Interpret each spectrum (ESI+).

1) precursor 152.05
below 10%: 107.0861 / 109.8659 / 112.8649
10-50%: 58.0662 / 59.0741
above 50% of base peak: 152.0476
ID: Fragments with one fitting formula: 58.0662 C3H8N+. RT = 40.1 min

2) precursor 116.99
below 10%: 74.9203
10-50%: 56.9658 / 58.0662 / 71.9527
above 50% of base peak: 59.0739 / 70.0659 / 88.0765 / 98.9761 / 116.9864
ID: Unknown. RT = 40.2 min

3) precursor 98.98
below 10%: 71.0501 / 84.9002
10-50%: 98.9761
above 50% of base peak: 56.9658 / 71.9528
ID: Reads as inorganic or metal-containing ion. (p = 0.80). RT = 40.2 min

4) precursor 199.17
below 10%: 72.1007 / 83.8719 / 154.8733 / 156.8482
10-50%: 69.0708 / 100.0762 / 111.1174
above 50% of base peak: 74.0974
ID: Fragments with one fitting formula: 111.1174 C8H15+, 69.0708 C5H9+. RT = 40.3 min

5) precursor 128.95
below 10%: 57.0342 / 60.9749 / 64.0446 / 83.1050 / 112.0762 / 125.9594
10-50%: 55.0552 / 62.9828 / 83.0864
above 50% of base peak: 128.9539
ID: Not annotated. RT = 40.5 min

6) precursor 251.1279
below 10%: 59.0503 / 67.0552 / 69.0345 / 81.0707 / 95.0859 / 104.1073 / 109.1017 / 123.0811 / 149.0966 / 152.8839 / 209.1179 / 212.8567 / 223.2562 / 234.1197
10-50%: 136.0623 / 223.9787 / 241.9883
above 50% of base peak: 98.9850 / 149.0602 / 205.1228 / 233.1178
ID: Fragments with one fitting formula: 81.0707 C6H9+, 69.0345 C4H5O+. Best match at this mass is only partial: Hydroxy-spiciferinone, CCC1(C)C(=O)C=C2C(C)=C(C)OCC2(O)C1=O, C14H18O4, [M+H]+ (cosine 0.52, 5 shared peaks). RT = 40.5 min

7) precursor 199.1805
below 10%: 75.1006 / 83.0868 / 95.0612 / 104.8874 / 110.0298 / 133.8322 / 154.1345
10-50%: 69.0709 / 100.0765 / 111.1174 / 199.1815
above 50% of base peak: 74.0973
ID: Fragments with one fitting formula: 111.1174 C8H15+, 100.0765 C5H10NO+, 74.0973 C4H12N+, 69.0709 C5H9+. RT = 40.5 min

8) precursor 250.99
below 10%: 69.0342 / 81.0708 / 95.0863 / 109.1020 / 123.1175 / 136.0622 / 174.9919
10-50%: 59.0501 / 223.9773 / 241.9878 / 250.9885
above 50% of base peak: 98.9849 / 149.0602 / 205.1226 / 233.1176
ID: Reads as inorganic or metal-containing ion. A better scan would help confirm this. (p = 0.78). RT = 40.5 min

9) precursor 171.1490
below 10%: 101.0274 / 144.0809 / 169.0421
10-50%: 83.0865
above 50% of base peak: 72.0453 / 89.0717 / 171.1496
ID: Fragments with one fitting formula: 89.0717 C3H9N2O+, 83.0865 C6H11+, 72.0453 C3H6NO+. RT = 40.6 min

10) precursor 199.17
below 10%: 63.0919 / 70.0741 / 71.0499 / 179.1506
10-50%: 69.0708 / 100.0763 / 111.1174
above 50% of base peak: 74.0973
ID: Fragments with one fitting formula: 111.1174 C8H15+, 69.0708 C5H9+. RT = 40.6 min

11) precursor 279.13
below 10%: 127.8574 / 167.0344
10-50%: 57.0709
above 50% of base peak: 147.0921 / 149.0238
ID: Fragments with one fitting formula: 57.0709 C4H9+. RT = 40.6 min

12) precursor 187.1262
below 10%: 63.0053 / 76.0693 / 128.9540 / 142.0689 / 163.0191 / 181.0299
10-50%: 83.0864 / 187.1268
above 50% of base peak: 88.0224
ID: Fragments with one fitting formula: 83.0864 C6H11+. RT = 40.6 min

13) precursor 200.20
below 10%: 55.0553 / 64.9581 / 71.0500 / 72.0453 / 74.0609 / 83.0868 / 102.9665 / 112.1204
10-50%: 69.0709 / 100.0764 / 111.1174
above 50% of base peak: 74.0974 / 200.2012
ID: Fragments with one fitting formula: 111.1174 C8H15+, 74.0974 C4H12N+, 74.0609 C3H8NO+, 72.0453 C3H6NO+, 71.0500 C4H7O+, 69.0709 C5H9+. RT = 40.7 min

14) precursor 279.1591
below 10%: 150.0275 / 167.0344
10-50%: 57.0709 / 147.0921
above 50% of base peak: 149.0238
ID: Fragments with one fitting formula: 147.0921 C9H11N2+, 57.0709 C4H9+. RT = 40.7 min

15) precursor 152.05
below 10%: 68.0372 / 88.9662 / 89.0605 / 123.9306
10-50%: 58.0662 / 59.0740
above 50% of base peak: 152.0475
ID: Fragments with one fitting formula: 89.0605 C4H9O2+, 58.0662 C3H8N+. RT = 40.8 min

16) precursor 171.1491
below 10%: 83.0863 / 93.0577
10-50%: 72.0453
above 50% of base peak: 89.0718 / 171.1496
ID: Fragments with one fitting formula: 89.0718 C3H9N2O+, 83.0863 C6H11+, 72.0453 C3H6NO+. RT = 40.9 min

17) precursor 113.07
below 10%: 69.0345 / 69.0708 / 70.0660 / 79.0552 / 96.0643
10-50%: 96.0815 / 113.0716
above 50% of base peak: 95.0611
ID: Fragments with one fitting formula: 95.0611 C5H7N2+, 69.0708 C5H9+. RT = 41.0 min

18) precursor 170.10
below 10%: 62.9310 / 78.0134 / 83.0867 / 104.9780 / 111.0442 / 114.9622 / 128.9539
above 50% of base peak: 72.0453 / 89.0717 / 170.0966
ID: Fragments with one fitting formula: 89.0717 C3H9N2O+, 83.0867 C6H11+. RT = 41.0 min

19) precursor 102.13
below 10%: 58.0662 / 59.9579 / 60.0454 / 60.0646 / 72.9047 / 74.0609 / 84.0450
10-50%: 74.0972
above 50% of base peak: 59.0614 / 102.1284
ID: Fragments with one fitting formula: 74.0972 C4H12N+, 58.0662 C3H8N+. RT = 41.1 min

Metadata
Species: Geodermatophilaceae_bacterium
Instrument: Q Exactive
Preparation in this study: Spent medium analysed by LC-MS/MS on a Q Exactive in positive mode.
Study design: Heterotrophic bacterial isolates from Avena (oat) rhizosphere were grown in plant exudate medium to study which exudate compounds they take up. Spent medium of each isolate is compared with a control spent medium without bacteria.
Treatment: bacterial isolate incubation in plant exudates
Material: spent medium
Strain: URHB0062
Method: Q Exactive, positive mode, LC-MS/MS
Project: Avena isolates exudates uptake
MassIVE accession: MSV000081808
